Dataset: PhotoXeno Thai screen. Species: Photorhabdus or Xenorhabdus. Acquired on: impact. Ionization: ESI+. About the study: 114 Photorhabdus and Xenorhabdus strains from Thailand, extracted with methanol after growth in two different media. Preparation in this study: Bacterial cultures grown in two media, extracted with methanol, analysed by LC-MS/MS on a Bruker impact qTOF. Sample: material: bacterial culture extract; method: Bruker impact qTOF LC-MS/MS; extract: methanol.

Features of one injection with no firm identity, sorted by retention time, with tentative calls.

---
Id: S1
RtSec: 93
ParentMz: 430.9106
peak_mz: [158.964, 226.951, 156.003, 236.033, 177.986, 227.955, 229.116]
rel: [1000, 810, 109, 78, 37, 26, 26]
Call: Reads as salt cluster ion (C6O6F9Na4+). (p = 0.95)

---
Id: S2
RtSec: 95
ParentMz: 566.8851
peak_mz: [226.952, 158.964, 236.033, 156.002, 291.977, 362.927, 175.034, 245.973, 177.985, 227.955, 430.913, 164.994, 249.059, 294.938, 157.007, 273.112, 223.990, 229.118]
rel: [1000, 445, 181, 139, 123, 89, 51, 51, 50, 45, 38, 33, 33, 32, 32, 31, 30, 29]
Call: Likely inorganic or metal-containing ion. A better scan would help confirm this. (p = 0.70)

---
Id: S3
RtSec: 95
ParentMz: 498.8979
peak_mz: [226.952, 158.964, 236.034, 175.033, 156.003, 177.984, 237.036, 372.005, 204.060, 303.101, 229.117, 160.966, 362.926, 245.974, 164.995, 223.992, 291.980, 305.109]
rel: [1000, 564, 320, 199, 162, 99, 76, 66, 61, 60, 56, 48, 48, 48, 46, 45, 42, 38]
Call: Likely inorganic or metal-containing ion. A better scan would help confirm this. (p = 0.74)

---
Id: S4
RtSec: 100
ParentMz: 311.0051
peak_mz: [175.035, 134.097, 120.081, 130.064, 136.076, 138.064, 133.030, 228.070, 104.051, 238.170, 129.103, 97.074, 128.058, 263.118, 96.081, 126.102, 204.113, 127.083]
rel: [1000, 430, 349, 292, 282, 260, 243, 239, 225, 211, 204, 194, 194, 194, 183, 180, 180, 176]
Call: Small ions: 96.081 C6H10N+. Formula: undetermined. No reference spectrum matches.

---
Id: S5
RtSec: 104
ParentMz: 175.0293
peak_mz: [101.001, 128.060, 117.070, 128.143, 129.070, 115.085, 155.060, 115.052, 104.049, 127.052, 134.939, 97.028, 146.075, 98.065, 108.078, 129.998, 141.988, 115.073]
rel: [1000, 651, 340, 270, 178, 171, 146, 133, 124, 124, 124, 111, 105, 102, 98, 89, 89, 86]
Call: Formula: undetermined. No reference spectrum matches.

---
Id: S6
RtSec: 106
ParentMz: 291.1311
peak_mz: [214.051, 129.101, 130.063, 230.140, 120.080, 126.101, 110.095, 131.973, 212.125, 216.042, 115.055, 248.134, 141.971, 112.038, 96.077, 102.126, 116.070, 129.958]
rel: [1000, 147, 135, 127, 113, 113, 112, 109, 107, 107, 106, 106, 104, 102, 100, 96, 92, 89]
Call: Tentative composition C13H20N2NaO4+. Another ion of the same compound would help confirm this. Some main peaks are unassigned, so the spectrum may be mixed.

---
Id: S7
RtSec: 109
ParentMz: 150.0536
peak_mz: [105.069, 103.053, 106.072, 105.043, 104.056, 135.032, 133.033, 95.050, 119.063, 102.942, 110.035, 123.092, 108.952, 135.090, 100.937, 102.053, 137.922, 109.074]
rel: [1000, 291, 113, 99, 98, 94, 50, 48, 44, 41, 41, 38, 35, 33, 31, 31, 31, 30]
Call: Tentative composition C8H8NO2+. Some main peaks are unassigned, so the spectrum may be mixed.

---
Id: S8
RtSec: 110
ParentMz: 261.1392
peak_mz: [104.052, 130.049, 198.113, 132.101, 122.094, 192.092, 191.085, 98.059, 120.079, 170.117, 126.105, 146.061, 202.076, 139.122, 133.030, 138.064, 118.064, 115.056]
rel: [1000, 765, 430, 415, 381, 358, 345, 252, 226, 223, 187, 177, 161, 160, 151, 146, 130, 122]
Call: Formula: undetermined. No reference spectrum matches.
